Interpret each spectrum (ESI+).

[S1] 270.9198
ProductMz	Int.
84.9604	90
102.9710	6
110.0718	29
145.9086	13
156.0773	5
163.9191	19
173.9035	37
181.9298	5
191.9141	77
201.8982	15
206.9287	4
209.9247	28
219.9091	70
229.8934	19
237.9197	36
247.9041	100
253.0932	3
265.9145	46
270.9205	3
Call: Reads as inorganic or metal-containing ion. Estimated probability 0.80. Elutes at 32 s.

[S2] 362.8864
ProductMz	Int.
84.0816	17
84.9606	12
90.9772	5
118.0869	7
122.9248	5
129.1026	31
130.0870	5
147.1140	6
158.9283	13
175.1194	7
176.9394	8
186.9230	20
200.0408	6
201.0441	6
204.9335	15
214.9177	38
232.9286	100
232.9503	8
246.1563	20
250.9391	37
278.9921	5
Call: Reads as inorganic or metal-containing ion. Estimated probability 0.80. Elutes at 32 s.

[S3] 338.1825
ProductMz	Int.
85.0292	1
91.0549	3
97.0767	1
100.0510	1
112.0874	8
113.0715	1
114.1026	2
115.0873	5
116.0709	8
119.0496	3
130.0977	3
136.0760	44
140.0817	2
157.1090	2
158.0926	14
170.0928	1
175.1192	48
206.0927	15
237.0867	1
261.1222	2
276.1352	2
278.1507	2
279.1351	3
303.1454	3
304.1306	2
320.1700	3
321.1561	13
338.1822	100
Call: Likely Kyotorphin, N=C(N)NCCCC(NC(=O)C(N)Cc1ccc(O)cc1)C(=O)O or a close isomer (C15H23N5O4, [M+H]+). Class: Carboxylic acids and derivatives. Estimated probability 0.78. Elutes at 35 s.
Peak formulas, by exact mass: 91.0549: C7H7+ | 112.0874: C5H10N3+ | 115.0873: C5H11N2O+ | 116.0709: C5H10NO2+ | 119.0496: C8H7O+ | 130.0977: C5H12N3O+ | 136.0760: C8H10NO+ | 157.1090: C6H13N4O+ | 158.0926: C6H12N3O2+ | 175.1192: C6H15N4O2+ | 206.0927: C10H12N3O2+ | 278.1507: C14H20N3O3+ (CH4N2O lost) | 279.1351: C14H19N2O4+ (CH5N3 lost) | 303.1454: C15H19N4O3+ (H2O + NH3 lost) | 321.1561: C15H21N4O4+ (NH3 lost) | 338.1822: C15H24N5O4+ (precursor)
Possible structures for C15H23N5O4 [M+H]+ (probability): 78% Kyotorphin, N=C(N)NCCCC(NC(=O)C(N)Cc1ccc(O)cc1)C(=O)O | 22% not listed

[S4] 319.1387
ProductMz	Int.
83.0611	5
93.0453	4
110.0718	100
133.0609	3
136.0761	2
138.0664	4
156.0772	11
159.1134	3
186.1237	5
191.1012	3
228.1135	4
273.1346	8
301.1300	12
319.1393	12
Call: Likely YH dipeptide, NC(Cc1ccc(O)cc1)C(=O)NC(Cc1cnc[nH]1)C(=O)O or a close isomer (C15H18N4O4, [M+H]+). Class: Carboxylic acids and derivatives. Estimated probability 0.74. Elutes at 37 s.
Peak formulas, by exact mass: 83.0611: C4H7N2+ | 110.0718: C5H8N3+ | 156.0772: C6H10N3O2+ | 301.1300: C15H17N4O3+ (H2O lost) | 319.1393: C15H19N4O4+ (precursor)
Possible structures for C15H18N4O4 [M+H]+ (probability): 74% YH dipeptide, NC(Cc1ccc(O)cc1)C(=O)NC(Cc1cnc[nH]1)C(=O)O | 26% not listed

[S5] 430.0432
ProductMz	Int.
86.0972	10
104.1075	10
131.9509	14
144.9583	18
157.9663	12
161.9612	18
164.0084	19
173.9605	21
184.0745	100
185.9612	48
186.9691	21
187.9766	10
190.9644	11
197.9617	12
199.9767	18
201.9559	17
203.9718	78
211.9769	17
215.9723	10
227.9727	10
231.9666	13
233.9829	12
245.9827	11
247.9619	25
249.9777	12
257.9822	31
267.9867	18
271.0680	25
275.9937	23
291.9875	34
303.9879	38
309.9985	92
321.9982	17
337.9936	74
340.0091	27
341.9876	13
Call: Reads as inorganic or metal-containing ion. Estimated probability 0.80. Elutes at 37 s.

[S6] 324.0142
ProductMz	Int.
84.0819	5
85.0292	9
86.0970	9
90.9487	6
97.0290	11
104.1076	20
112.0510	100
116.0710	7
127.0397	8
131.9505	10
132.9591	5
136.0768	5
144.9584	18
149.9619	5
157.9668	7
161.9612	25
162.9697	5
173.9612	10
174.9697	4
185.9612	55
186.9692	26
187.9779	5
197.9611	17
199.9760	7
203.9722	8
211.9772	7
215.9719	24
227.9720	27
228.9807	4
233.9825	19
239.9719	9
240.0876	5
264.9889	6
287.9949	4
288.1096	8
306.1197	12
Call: Reads as inorganic or metal-containing ion. Estimated probability 0.80. Elutes at 38 s.

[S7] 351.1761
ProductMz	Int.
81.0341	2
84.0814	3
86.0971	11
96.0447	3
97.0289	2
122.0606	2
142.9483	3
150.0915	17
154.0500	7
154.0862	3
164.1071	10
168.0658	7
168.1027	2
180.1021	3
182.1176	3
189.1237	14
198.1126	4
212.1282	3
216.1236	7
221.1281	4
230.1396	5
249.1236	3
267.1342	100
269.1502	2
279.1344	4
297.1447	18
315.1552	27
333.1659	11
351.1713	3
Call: Ion C14H27N2O8+, likely [M+H]+ of C14H26N2O8; structure open. Estimated probability 0.76. Elutes at 39 s.
Peak formulas, by exact mass: 86.0971: C5H12N+ | 150.0915: C9H12NO+ | 154.0500: C7H8NO3+ | 164.1071: C10H14NO+ | 168.0658: C8H10NO3+ | 189.1237: C8H17N2O3+ | 216.1236: C10H18NO4+ | 230.1396: C11H20NO4+ | 267.1342: C13H19N2O4+ (CH8O4 lost) | 333.1659: C14H25N2O7+ (H2O lost)

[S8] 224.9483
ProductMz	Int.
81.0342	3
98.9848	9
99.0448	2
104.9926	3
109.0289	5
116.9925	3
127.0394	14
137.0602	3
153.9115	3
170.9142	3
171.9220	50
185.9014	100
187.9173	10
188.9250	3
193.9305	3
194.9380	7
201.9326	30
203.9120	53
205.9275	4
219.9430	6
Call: Reads as inorganic or metal-containing ion. Estimated probability 0.80. Elutes at 45 s.

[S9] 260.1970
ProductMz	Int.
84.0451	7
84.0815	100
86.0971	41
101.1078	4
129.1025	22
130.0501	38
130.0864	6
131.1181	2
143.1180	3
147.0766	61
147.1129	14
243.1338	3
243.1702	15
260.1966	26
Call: Likely H-Lys-Leu-OH, CC(C)CC(NC(=O)C(N)CCCCN)C(=O)O or a close isomer (C12H25N3O3, [M+H]+). Class: Carboxylic acids and derivatives. Estimated probability 0.76. Elutes at 47 s.
Peak formulas, by exact mass: 84.0451: C4H6NO+ | 84.0815: C5H10N+ | 86.0971: C5H12N+ | 129.1025: C6H13N2O+ | 130.0501: C5H8NO3+ | 130.0864: C6H12NO2+ | 147.0766: C5H11N2O3+ | 147.1129: C6H15N2O2+ | 260.1966: C12H26N3O3+ (precursor)
Possible structures for C12H25N3O3 [M+H]+ (probability): 9% Lysyl-Isoleucine, CCC(C)C(NC(=O)C(N)CCCCN)C(=O)O | 5% isoleucyl-lysine, CCC(C)C(N)C(=O)NC(CCCCN)C(=O)O | 5% H-Lys-Leu-OH, CC(C)CC(NC(=O)C(N)CCCCN)C(=O)O | 3% 6-amino-2-(2-aminohexanoylamino)hexanoic acid, CCCCC(N)C(=O)NC(CCCCN)C(=O)O | 78% not listed

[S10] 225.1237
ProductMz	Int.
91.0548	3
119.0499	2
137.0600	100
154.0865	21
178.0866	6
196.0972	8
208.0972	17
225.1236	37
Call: Tentatively NCCC(=O)NCCc1ccc(O)c(O)c1 (C11H16N2O3, [M+H]+). Estimated probability 0.70. Elutes at 51 s.
Peak formulas, by exact mass: 137.0600: C8H9O2+ (C3H8N2O lost) | 154.0865: C8H12NO2+ (C3H5NO lost) | 178.0866: C10H12NO2+ (CH5NO lost) | 196.0972: C10H14NO3+ (CH3N lost) | 208.0972: C11H14NO3+ (NH3 lost) | 225.1236: C11H17N2O3+ (precursor)
Possible structures (probability): 70% NCCC(=O)NCCc1ccc(O)c(O)c1 as [M+H]+ | 6% N-[2-(3,4-dihydroxyphenyl)ethyl]prop-2-enamide, C=CC(=O)NCCc1ccc(O)c(O)c1 as [M+NH4]+ | 24% not listed

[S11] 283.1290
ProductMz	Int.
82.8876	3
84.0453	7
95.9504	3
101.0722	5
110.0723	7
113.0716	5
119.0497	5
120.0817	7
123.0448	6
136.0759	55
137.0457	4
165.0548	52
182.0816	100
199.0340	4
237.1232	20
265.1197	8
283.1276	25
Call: Tentatively Thr-Tyr, CC(O)C(N)C(=O)NC(Cc1ccc(O)cc1)C(=O)O or a related isomer (C13H18N2O5, [M+H]+). Class: Carboxylic acids and derivatives. Estimated probability 0.67. Elutes at 55 s.
Peak formulas, by exact mass: 84.0453: C4H6NO+ | 101.0722: C4H9N2O+ | 113.0716: C5H9N2O+ | 119.0497: C8H7O+ | 120.0817: C8H10N+ | 123.0448: C7H7O2+ | 136.0759: C8H10NO+ | 137.0457: C4H9O5+ | 165.0548: C9H9O3+ | 182.0816: C9H12NO3+ | 265.1197: C13H17N2O4+ (H2O lost) | 283.1276: C13H19N2O5+ (precursor)
Possible structures for C13H18N2O5 [M+H]+ (probability): 67% Thr-Tyr, CC(O)C(N)C(=O)NC(Cc1ccc(O)cc1)C(=O)O | 33% not listed

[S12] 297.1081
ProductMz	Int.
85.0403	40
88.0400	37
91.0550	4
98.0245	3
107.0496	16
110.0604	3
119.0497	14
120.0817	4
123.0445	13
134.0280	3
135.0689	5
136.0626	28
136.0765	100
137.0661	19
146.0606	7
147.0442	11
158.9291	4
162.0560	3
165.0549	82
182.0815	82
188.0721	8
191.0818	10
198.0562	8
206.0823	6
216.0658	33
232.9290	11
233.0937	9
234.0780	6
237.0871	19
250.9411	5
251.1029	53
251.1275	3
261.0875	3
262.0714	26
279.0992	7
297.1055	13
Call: Likely Aspartyltyrosine, NC(CC(=O)O)C(=O)NC(Cc1ccc(O)cc1)C(=O)O or a close isomer (C13H16N2O6, [M+H]+). Class: Carboxylic acids and derivatives. Estimated probability 0.72. Elutes at 59 s.
Peak formulas, by exact mass: 85.0403: C3H5N2O+ | 88.0400: C3H6NO2+ | 107.0496: C7H7O+ | 119.0497: C8H7O+ | 120.0817: C8H10N+ | 123.0445: C7H7O2+ | 136.0765: C8H10NO+ | 146.0606: C9H8NO+ | 147.0442: C9H7O2+ | 165.0549: C9H9O3+ | 182.0815: C9H12NO3+ | 188.0721: C11H10NO2+ | 191.0818: C10H11N2O2+ | 198.0562: C12H8NO2+ (CH9NO4 lost) | 206.0823: C11H12NO3+ (C2H5NO3 lost) | 216.0658: C12H10NO3+ (CH7NO3 lost) | 233.0937: C12H13N2O3+ (CH2O2 + H2O lost) | 234.0780: C12H12NO4+ (CH5NO2 lost) | 251.1029: C12H15N2O4+ (CH2O2 lost) | 262.0714: C13H12NO5+ (H2O + NH3 lost) | 279.0992: C13H15N2O5+ (H2O lost)
Possible structures for C13H16N2O6 [M+H]+ (probability): 72% Aspartyltyrosine, NC(CC(=O)O)C(=O)NC(Cc1ccc(O)cc1)C(=O)O | 4% NC(CC(=O)NC(Cc1ccc(O)cc1)C(=O)O)C(=O)O | 24% not listed

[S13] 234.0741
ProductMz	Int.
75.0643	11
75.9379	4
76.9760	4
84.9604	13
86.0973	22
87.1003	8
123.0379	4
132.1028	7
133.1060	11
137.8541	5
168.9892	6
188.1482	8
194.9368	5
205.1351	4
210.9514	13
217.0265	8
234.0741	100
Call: Composition C10H13NNaO4+; not identified further. Another ion of the same compound would help confirm this. Elutes at 64 s.

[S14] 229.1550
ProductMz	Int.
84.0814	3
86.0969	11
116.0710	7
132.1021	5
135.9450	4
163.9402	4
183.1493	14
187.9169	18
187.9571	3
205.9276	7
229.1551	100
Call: Ion C11H21N2O3+, likely [M+H]+ of C11H20N2O3; structure open. Class: Carboxylic acids and derivatives. Estimated probability 0.74. Elutes at 64 s.
Peak formulas, by exact mass: 84.0814: C5H10N+ | 86.0969: C5H12N+ | 116.0710: C5H10NO2+ | 132.1021: C6H14NO2+ (C5H7NO lost) | 183.1493: C10H19N2O+ (CH2O2 lost) | 229.1551: C11H21N2O3+ (precursor)
Possible structures for C11H20N2O3 [M+H]+ (probability): 11% CC(C)CC(NC(=O)CCN1CC1)C(=O)O (in silico) | 89% not listed

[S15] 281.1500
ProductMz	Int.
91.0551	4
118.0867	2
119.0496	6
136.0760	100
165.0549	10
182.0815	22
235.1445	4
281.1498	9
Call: Ion C14H21N2O4+, likely [M+H]+ of C14H20N2O4; structure open. Class: Carboxylic acids and derivatives. Estimated probability 0.97. Elutes at 68 s.
Peak formulas, by exact mass: 91.0551: C7H7+ | 119.0496: C8H7O+ | 136.0760: C8H10NO+ | 165.0549: C9H9O3+ | 182.0815: C9H12NO3+ (C5H9NO lost) | 281.1498: C14H21N2O4+ (precursor)
Possible structures for C14H20N2O4 [M+H]+ (probability): 13% Val-Tyr, CC(C)C(N)C(=O)NC(Cc1ccc(O)cc1)C(=O)O | 9% 2-(5-aminopentanoylamino)-3-(4-hydroxyphenyl)propanoic acid, NCCCCC(=O)NC(Cc1ccc(O)cc1)C(=O)O | 6% Tyrosyl-Valine, CC(C)C(NC(=O)C(N)Cc1ccc(O)cc1)C(=O)O | 72% not listed

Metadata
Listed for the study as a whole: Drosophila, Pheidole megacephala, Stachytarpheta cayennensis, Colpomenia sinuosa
MS platform: Q Exactive
Sample: method: C18 reverse phase, positive mode, Q Exactive; material: insect; latitude and longitude as deposited: 21.62 N, 158.02 W; extract: methanol-water (4:1)
Project: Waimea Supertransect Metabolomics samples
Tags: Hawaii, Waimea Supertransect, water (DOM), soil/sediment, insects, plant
